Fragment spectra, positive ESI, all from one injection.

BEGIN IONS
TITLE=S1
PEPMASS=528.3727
191.107 999 C12H15O2+
145.102 578 C11H13+
173.095 160 C12H13O+
192.110 131
269.226 131 C20H29+
147.116 112
287.236 108 C20H31O+
146.105 103
225.112 81 C12H17O4+
190.099 78
91.054 77 C7H7+
105.070 73 C8H9+
243.211 70 C18H27+
163.112 65 C11H15O+
119.087 63 C9H11+
149.133 62
95.087 53 C7H11+
109.102 53 C8H13+
133.063 50 C9H9O+
161.099 48
135.049 42
145.063 40 C10H9O+
97.029 40 C5H5O2+
149.058 39
269.264 39
117.072 36
123.048 36
260.243 35
END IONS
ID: Ion formula probably C32H50NO5+. RT = 10.8 min

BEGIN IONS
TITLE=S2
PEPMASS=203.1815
203.180 999 C15H23+ (precursor)
147.119 290
95.086 174 C7H11+
109.101 103 C8H13+ (loss of C7H10)
161.131 100 C12H17+ (loss of C3H6)
175.148 96 C13H19+ (loss of C2H4)
133.105 82
121.103 74
81.072 53
105.069 45 C8H9+ (loss of C7H14)
161.102 42
93.070 40 C7H9+
107.088 40
148.125 38
135.113 36
123.116 33
119.087 31 C9H11+ (loss of C6H12)
79.881 24
137.133 23 C10H17+ (loss of C5H6)
97.104 22
105.846 19
122.105 18
104.135 17
76.036 16
94.060 16
157.105 16
111.115 15 C8H15+ (loss of C7H8)
169.085 15
END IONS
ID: Composition C15H23+; not identified further. RT = 10.8 min

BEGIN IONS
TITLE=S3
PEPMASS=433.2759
433.270 999 C27H38NaO3+ (precursor)
173.097 164 C12H13O+
397.344 100
415.358 91
231.101 82
145.064 45 C10H9O+
119.083 43
398.351 41
109.102 35 C8H13+
135.083 31
127.115 28
145.103 28 C11H13+
287.240 28 C20H31O+
416.361 28
129.128 22 C8H17O+
158.075 20
415.217 19
416.209 18
131.050 17 C9H7O+
135.043 16
146.102 15
241.152 14
149.134 14
213.090 14
81.071 14 C6H9+
121.099 13
415.253 13
273.257 13
END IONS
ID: Ion formula probably C27H38NaO3+. Another ion of the same compound would help confirm this. RT = 10.8 min

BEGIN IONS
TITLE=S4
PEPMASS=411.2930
109.102 999 C8H13+
219.175 821 C15H23O+
220.178 156
409.346 110
110.104 95
203.180 78 C15H23+
149.132 68
411.288 32 C27H39O3+ (precursor)
161.131 28
191.105 27
147.115 26
107.086 26
395.333 24
151.111 24
257.192 22
201.164 22
121.101 20
204.186 19
163.149 19
175.147 17
393.352 17
95.086 16
191.179 16
199.148 16
97.065 16
159.118 15
133.101 15
163.111 14
END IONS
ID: Ion formula probably C27H39O3+. RT = 10.8 min

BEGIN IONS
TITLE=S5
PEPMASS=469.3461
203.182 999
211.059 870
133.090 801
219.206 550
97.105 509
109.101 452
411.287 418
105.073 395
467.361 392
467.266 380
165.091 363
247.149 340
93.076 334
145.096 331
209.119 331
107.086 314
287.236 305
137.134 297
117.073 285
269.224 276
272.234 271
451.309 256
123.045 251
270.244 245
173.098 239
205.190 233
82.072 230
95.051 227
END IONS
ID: Fragments with one fitting formula: 137.134 C10H17+, 107.086 C8H11+. RT = 10.8 min

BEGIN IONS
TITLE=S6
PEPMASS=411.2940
109.102 999 C8H13+
219.174 779 C15H23O+
220.177 142
110.105 97
409.347 74
149.133 65
203.178 62 C15H23+
151.111 30
147.117 25
395.333 21
161.132 15
257.189 15
121.100 15
201.161 14
133.064 14
191.106 14
81.071 12
159.116 12
175.147 12
135.117 12
204.184 11
137.133 11
107.086 10
END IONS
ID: Ion formula probably C27H39O3+. RT = 10.9 min

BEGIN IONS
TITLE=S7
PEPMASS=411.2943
109.102 999 C8H13+
219.175 810 C15H23O+
220.178 177
110.105 109
409.346 71
203.180 61 C15H23+
149.133 54
411.291 28 C27H39O3+ (precursor)
201.164 22
147.116 20
151.112 20
395.327 19
161.132 18
257.191 15
95.086 15
309.256 15
97.064 15
145.102 15
81.072 14
191.106 13
163.110 13
175.111 13
204.185 12
121.102 11
175.148 11
109.067 11
391.339 10
163.147 10
END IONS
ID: Ion formula probably C27H39O3+. RT = 10.9 min

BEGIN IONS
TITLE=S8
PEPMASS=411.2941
109.102 999 C8H13+
219.175 712 C15H23O+
220.178 137
110.105 99
149.132 60
203.180 45 C15H23+
409.346 37
151.112 19
147.117 18
201.163 16
95.086 16
163.113 14
161.132 13
133.065 12
121.100 12
159.118 12
175.111 12
395.333 10
END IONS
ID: Ion formula probably C27H39O3+. RT = 10.9 min

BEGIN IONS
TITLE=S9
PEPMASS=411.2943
109.102 999 C8H13+
219.175 668 C15H23O+
220.178 134
110.105 102
149.132 66
203.179 27
151.113 27
409.346 21
201.164 15
411.290 13 C27H39O3+ (precursor)
147.118 12
175.147 12
161.132 12
395.330 12
175.113 11
END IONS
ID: Ion formula probably C27H39O3+. RT = 10.9 min

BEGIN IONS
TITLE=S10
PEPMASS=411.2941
109.102 999 C8H13+
219.175 675 C15H23O+
220.179 130
110.105 91
149.132 50
203.180 27
151.112 20
163.112 17
147.119 14
161.133 13
133.064 12
201.164 12
411.290 11 C27H39O3+ (precursor)
175.110 11
150.135 11
END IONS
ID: Ion formula probably C27H39O3+. RT = 10.9 min

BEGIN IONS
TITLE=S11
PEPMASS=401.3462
191.179 999 C14H23+
383.331 808 C27H43O+ (loss of H2O)
401.341 707 C27H45O2+ (precursor)
163.149 204 C12H19+
109.102 201 C8H13+
175.149 193 C13H19+
161.133 192 C12H17+
179.143 192 C12H19O+
95.085 189 C7H11+
365.317 171 C27H41+ (loss of 2 H2O)
189.164 167 C14H21+
192.183 150
384.330 143
149.134 141
193.158 141 C13H21O+
207.173 136 C14H23O+
121.103 135
217.194 108 C16H25+
203.181 107 C15H23+
177.165 90 C13H21+
81.070 90 C6H9+
135.118 82 C10H15+
159.120 81
123.117 77
366.325 69
107.087 65 C8H11+
119.086 65 C9H11+
327.302 64 C24H39+ (loss of C3H6O2)
END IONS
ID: Likely formula C27H44O2 ([M+H]+, ion C27H45O2+). RT = 10.9 min.
Ranked candidates for C27H44O2 [M+H]+: CC1(C)C(O)CCC2(C)C1CCC1(C)C2CCC2C1(C)CCC1(C)CCC3OC321, p=10%; CC12CCC(=O)C1C1CCC3C4(C)CCC(O)C(C)(C)C4CCC3(C)C1(C)CC2, p=9%; not listed, p=81%

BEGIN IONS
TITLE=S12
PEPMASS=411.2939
109.102 999 C8H13+
219.175 759 C15H23O+
220.178 122
110.105 99
149.133 68
203.180 38
151.113 24
147.117 20
411.290 20 C27H39O3+ (precursor)
201.164 20
161.133 15
221.183 13
163.111 11
409.348 11
175.112 11
121.101 11
81.070 10
END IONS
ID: Ion formula probably C27H39O3+. RT = 10.9 min

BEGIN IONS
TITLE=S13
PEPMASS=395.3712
203.180 999 C15H23+
395.367 487 C29H47+ (precursor)
147.117 320
133.064 303
175.112 280
243.174 239
109.101 196 C8H13+
204.183 172
161.132 155 C12H17+
175.148 140 C13H19+
81.071 138 C6H9+
121.102 132
145.103 123
283.242 117 C21H31+
107.085 116 C8H11+
119.086 104 C9H11+
133.101 102 C10H13+
393.281 102
135.117 99 C10H15+
95.087 96 C7H11+
377.323 93
159.115 83
105.069 77 C8H9+
191.106 74
93.070 71 C7H9+
149.134 69
201.162 69 C15H21+
379.255 68
END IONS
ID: Ion formula probably C29H47+. This scan alone may not settle the call. RT = 10.9 min.
Ranked candidates: Ikshusterol, CCC(CCC(C)C1CCC2C3C(O)C=C4CC(O)CCC4(C)C3CCC12C)C(C)C as [M+H-2H2O]+, p=13%; Stigmast-4-ene-3,6-diol, CCC(CCC(C)C1CCC2C3CC(O)C4=CC(O)CCC4(C)C3CCC12C)C(C)C as [M+H-2H2O]+, p=3%; CCC(CCC(C)C1CCC2C3C=CC4=CC=CCC4(C)C3CCC12C)C(C)C as [M+H]+, p=3%; not listed, p=81%

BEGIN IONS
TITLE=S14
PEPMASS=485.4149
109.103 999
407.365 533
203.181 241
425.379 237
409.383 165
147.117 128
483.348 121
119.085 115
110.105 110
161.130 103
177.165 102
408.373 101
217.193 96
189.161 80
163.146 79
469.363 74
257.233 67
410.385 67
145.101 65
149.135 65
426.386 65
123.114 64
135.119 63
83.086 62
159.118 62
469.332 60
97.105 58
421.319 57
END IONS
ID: Precursor loses C6H6 to 407.365. Fragments with one fitting formula: 109.103 C8H13+, 83.086 C6H11+. RT = 10.9 min

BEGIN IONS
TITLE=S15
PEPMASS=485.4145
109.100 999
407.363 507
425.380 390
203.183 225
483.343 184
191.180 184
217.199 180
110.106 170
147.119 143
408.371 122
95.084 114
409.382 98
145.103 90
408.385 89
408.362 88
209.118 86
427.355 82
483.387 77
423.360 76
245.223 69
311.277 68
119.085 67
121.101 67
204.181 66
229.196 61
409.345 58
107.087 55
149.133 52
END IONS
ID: Fragments with one fitting formula: 107.087 C8H11+. RT = 11.0 min

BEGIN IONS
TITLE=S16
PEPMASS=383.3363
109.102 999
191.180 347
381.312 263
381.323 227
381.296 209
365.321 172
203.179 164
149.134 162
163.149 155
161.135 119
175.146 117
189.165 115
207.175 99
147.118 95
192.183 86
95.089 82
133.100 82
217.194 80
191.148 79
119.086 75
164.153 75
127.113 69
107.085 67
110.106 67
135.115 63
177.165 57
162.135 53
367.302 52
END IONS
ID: Fragments with one fitting formula: 109.102 C8H13+. RT = 11.0 min

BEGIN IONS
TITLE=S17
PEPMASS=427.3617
427.358 999 C29H47O2+ (precursor)
409.346 283 C29H45O+ (loss of H2O)
425.378 175
189.164 149 C14H21+
407.367 109
410.350 101
203.179 83 C15H23+
149.133 80
109.102 70 C8H13+
207.175 57 C14H23O+
201.164 54 C15H21+
205.195 54 C15H25+
408.370 52
217.196 52 C16H25+
135.117 47 C10H15+
161.133 46 C12H17+
123.117 45
215.179 44 C16H23+
187.148 44 C14H19+
95.085 44 C7H11+
175.148 40 C13H19+
147.117 38
133.101 38 C10H13+
191.180 35 C14H23+
229.195 35 C17H25+
163.149 35 C12H19+
219.211 34 C16H27+
121.102 32
END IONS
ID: Likely formula C29H46O2 ([M+H]+, ion C29H47O2+). RT = 11.0 min

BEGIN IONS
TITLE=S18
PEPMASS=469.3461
203.178 999
449.329 783
409.289 758 C26H37N2O2+ (loss of C3H8O)
467.342 675
467.395 601
433.294 468
409.348 425
97.099 385
109.029 292 C6H5O2+
147.118 292
227.180 288 C17H23+
107.084 281
107.050 279 C7H7O+
454.356 279
219.171 277 C10H23N2O3+
455.329 272 C28H43N2O3+ (loss of CH2)
437.333 261
91.056 254 C7H7+
153.163 252 C11H21+
109.100 245 C8H13+
111.116 241 C8H15+
173.099 241
450.342 241
127.040 234 C6H7O3+
201.158 232 C10H21N2O2+
165.094 227
189.093 225 C12H13O2+
100.084 214
END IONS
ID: Ion formula probably C29H45N2O3+. Another ion of the same compound would help confirm this. RT = 11.0 min

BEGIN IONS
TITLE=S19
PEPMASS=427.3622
427.357 999 C29H47O2+ (precursor)
409.347 261 C29H45O+ (loss of H2O)
189.164 132 C14H21+
425.377 130
407.366 91
203.180 89 C15H23+
149.133 86
410.349 84
109.101 73 C8H13+
207.175 71 C14H23O+
205.194 59 C15H25+
123.117 53
217.195 51 C16H25+
408.370 50
95.086 49 C7H11+
201.163 48 C15H21+
187.147 40 C14H19+
219.211 37 C16H27+
219.176 37 C15H23O+
215.180 37 C16H23+
163.148 36 C12H19+
147.115 35
119.085 33 C9H11+
135.116 33 C10H15+
121.101 31
175.149 30 C13H19+
161.131 30 C12H17+
231.211 29 C17H27+
END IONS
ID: Likely formula C29H46O2 ([M+H]+, ion C29H47O2+). RT = 11.0 min

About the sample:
Source: Euphorbia hyssopifolia
Acquired on: Maxis II q-TOF
Preparation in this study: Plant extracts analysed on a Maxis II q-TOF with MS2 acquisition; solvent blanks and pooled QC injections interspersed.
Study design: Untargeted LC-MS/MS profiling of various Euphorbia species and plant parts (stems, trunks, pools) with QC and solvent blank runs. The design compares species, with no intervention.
Material: stem
Title: Various plant parts
